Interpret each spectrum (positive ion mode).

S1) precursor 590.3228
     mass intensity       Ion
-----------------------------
   67.055        13
   86.096       205 C5H12N+
  104.107        26
  146.981       308 C2H5NaO4P+
  385.271        66
  407.254       202
  408.258        17
  531.247       999 C27H41NaO7P+ (loss of C3H9N)
  532.250        90
  590.320       851 C30H50NNaO7P+ precursor
A weak lead: LPC 22:6, C30H50NO7P, [M+Na]+. Estimated probability 0.61.

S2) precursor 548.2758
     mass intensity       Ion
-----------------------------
   67.054        10
   91.054        21
   93.068        14
  105.071        19
  107.085        17
  120.966       215
  131.084        12
  145.997        41 C2H6NNaO3P+
  164.008       489 C2H8NNaO4P+
  195.002        16
  385.272       185
  386.275        32
  407.254       328 C25H36NaO3+ (loss of C2H8NO4P)
  408.260        28
  425.263        30
  451.358        12
  487.221        24
  505.232       999 C25H39NaO7P+ (loss of C2H5N)
  506.236        86
  548.273       684 C27H44NNaO7P+ precursor
A weak lead: LPE 22:6, C27H44NO7P, [M+Na]+. Estimated probability 0.67.

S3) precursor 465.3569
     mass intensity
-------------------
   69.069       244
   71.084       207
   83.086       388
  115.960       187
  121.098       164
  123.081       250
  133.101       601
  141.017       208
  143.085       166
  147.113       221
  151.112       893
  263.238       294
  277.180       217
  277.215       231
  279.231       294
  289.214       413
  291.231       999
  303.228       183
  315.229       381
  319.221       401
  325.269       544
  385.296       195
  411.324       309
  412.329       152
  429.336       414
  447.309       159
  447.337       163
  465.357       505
Ion formula probably C28H49O5+.

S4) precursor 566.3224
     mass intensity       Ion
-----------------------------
   46.067        14
   86.096       141 C5H12N+
  104.107       999 C5H14NO+
  105.110        35
  146.981       127 C2H5NaO4P+
  383.254        39
  507.247       828 C25H41NaO7P+ (loss of C3H9N)
  508.250       109
  566.320       787 C28H50NNaO7P+ precursor
Probably LPC 20:4, C28H50NO7P, as [M+Na]+. Estimated probability 0.89.

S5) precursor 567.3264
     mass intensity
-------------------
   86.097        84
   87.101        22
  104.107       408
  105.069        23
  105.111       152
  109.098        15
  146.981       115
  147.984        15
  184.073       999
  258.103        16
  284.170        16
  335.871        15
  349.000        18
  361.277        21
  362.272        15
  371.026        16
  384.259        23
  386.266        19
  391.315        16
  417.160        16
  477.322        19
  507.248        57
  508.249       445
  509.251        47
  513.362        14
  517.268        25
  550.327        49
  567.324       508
Fragments with one fitting formula: 104.107 C5H14NO+, 86.097 C5H12N+.

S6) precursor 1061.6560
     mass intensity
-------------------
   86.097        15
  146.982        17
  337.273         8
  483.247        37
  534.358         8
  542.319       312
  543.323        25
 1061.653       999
Ion formula probably C52H100N2NaO14P2+.

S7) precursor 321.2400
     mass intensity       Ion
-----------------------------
   45.034        91  C2H5O+
   55.055        37
   57.070       171   C4H9+
   69.070       143   C5H9+
   81.070        44   C6H9+
   83.051        44
   83.084        78  C6H11+
   93.071        63
   95.086        52  C7H11+
   97.102        38  C7H13+
  119.083        39
  135.082        66
  147.118        34
  149.136        76
  151.110        45 C8H16NaO+ (loss of C10H18O2)
  151.144        51
  173.129       101
  185.116        35
  195.138        72 C12H19O2+ (loss of C6H15NaO)
  209.153       106 C13H21O2+ (loss of C5H13NaO)
  211.108        71
  219.136        44 C12H20NaO2+ (loss of C6H14O)
  243.938        47
  276.147        67
  279.208        35
  303.230       115 C18H32NaO2+ (loss of H2O)
  304.229        53
  321.240       999 C18H34NaO3+ precursor
Ion formula probably C18H34NaO3+. Estimated probability 0.66.
Structure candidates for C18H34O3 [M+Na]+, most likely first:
- FA 18:1+1O, CCCCCCCCC1OC1CCCCCCCC(=O)O: 0.28
- 12-Oxooctadecanoic acid, CCCCCCC(=O)CCCCCCCCCCC(=O)O: 0.09
- 10-Oxooctadecanoic acid, CCCCCCCCC(=O)CCCCCCCCC(=O)O: 0.06
- none of these: 0.57

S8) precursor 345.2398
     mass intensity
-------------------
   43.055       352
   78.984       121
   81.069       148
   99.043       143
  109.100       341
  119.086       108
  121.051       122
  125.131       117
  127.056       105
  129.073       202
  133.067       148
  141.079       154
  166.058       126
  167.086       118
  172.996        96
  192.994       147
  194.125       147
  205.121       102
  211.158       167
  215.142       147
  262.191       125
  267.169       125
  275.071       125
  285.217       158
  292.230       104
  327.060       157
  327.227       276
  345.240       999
Ion formula probably C20H34NaO3+.

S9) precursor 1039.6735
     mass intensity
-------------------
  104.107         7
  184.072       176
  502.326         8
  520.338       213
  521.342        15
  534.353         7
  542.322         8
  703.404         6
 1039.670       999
Ion formula probably C52H101N2O14P2+.

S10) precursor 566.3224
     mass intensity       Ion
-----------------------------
   86.096       179 C5H12N+
  104.107        18
  146.981       364 C2H5NaO4P+
  203.179        10
  361.272        56
  383.254       140
  507.248       999 C25H41NaO7P+ (loss of C3H9N)
  508.250        96
  566.321       864 C28H50NNaO7P+ precursor
Probably LPC 20:4, C28H50NO7P, as [M+Na]+. Estimated probability 0.86.

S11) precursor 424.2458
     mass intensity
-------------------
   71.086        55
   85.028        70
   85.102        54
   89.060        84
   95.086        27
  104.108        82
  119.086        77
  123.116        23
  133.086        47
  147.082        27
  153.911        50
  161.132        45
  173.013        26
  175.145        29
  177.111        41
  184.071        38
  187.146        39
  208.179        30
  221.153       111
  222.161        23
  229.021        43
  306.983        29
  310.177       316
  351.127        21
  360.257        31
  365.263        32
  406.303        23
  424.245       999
Fragments with one fitting formula: 161.132 C12H17+, 133.086 C6H13O3+, 123.116 C9H15+, 119.086 C9H11+, 104.108 C5H14NO+, 85.028 C4H5O2+, 71.086 C5H11+. Formula candidates: C19H39NO7P+ (58% of fragment height).

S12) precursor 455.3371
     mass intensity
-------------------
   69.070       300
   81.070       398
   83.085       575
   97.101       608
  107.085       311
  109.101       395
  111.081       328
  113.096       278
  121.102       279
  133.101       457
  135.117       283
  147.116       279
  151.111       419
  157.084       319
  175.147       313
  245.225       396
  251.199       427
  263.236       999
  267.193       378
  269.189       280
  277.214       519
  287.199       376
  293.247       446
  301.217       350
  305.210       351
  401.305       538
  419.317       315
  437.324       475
Neutral losses: H2O to 437.324, 3 H2O to 401.305. Fragments with one fitting formula: 151.111 C10H15O+, 147.116 C11H15+, 133.101 C10H13+, 121.102 C9H13+, 113.096 C7H13O+, 109.101 C8H13+, 107.085 C8H11+, 97.101 C7H13+, 83.085 C6H11+, 81.070 C6H9+, 69.070 C5H9+. Formula candidates: C27H43N4O2+ (86% of fragment height).

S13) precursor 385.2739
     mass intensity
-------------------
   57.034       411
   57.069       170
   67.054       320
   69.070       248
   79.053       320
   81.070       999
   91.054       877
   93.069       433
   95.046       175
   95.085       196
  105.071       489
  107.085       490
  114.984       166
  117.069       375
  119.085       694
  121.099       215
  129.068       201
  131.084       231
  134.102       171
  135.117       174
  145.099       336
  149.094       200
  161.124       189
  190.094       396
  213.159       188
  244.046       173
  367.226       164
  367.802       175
Fragments with one fitting formula: 135.117 C10H15+, 119.085 C9H11+, 117.069 C9H9+, 107.085 C8H11+, 95.085 C7H11+, 91.054 C7H7+, 81.070 C6H9+, 69.070 C5H9+, 67.054 C5H7+, 57.034 C3H5O+.

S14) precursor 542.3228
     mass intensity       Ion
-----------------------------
   86.096       225 C5H12N+
   95.086        11
  104.108        29
  146.981       584 C2H5NaO4P+
  184.073        15
  337.272       133
  338.274        10
  359.254        72 C21H36NaO3+ (loss of C5H14NO4P)
  483.247       999 C23H41NaO7P+ (loss of C3H9N)
  484.251        92
  542.320       964 C26H50NNaO7P+ precursor
C26H50NNaO7P+; most likely C26H50NO7P as [M+Na]+. No structure assigned. Class: Glycerophospholipids. Estimated probability 0.97.

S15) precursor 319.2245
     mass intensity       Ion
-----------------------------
   55.018       360  C3H3O+
   57.070       183   C4H9+
   67.053       150
   71.050       329  C4H7O+
   71.085       158  C5H11+
   87.044       999 C4H7O2+
   91.054       420   C7H7+
   93.070       216   C7H9+
   97.065       421  C6H9O+
  105.070       292   C8H9+
  107.086       190  C8H11+
  109.102       112
  111.081       133
  115.040       294
  117.070       241   C9H9+
  119.084       274
  123.080       191 C8H11O+ (loss of C12H20O2)
  125.058       130
  133.101       248 C10H13+ (loss of C10H18O3)
  149.095       278 C10H13O+ (loss of C10H18O2)
  149.131       115 C11H17+ (loss of C9H14O3)
  161.095       119 C11H13O+ (loss of C9H18O2)
  171.119       123
  177.090       345 C11H13O2+ (loss of C9H18O)
  189.087       134
  189.163       548 C14H21+ (loss of C6H10O3)
  301.217       172
  319.222       195 C20H31O3+ precursor
C20H31O3+; most likely C20H30O3 as [M+H]+. No structure assigned. Estimated probability 0.72.

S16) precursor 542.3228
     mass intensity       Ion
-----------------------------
   55.055        19
   56.050        17
   67.053        33
   69.069        21
   86.096       278 C5H12N+
   93.072        12
   95.084        21
   99.079        29
  104.106        94
  107.086        25
  146.982       491 C2H5NaO4P+
  177.163        14
  184.071        36
  198.971        11
  337.273       121 C21H37O3+
  338.273        17
  359.254        62 C21H36NaO3+ (loss of C5H14NO4P)
  360.258        12
  389.235        17
  471.346        13
  477.917        10
  483.246       999 C23H41NaO7P+ (loss of C3H9N)
  484.251        95
  484.387        13
  542.320       995 C26H50NNaO7P+ precursor
C26H50NNaO7P+; most likely C26H50NO7P as [M+Na]+. No structure assigned. Estimated probability 0.96.

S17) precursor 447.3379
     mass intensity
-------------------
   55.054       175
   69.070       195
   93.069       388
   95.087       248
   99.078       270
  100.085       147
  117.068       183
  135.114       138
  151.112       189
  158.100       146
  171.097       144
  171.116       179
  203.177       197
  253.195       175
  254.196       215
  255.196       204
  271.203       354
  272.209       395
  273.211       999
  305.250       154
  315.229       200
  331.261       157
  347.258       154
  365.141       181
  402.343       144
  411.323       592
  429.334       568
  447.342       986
Fragments with one fitting formula: 171.116 C13H15+, 151.112 C10H15O+, 93.069 C7H9+, 69.070 C5H9+, 55.054 C4H7+.

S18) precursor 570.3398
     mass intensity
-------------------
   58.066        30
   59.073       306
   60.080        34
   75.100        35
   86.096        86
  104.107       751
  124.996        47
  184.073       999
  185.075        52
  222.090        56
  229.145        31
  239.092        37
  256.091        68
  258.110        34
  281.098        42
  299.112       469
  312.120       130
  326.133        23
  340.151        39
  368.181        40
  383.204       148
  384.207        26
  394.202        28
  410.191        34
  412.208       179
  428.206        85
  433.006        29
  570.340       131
Fragments with one fitting formula: 104.107 C5H14NO+, 86.096 C5H12N+.

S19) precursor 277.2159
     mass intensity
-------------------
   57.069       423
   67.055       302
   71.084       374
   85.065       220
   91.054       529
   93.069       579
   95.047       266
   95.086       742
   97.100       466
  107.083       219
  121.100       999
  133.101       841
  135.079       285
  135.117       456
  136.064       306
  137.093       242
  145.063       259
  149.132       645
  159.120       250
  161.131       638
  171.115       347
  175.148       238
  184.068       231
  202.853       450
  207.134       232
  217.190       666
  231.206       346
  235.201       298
The ion is C18H29O2+.

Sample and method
Organism: Homo sapiens
MS platform: 6545 Q-TOF LC/MS
Study: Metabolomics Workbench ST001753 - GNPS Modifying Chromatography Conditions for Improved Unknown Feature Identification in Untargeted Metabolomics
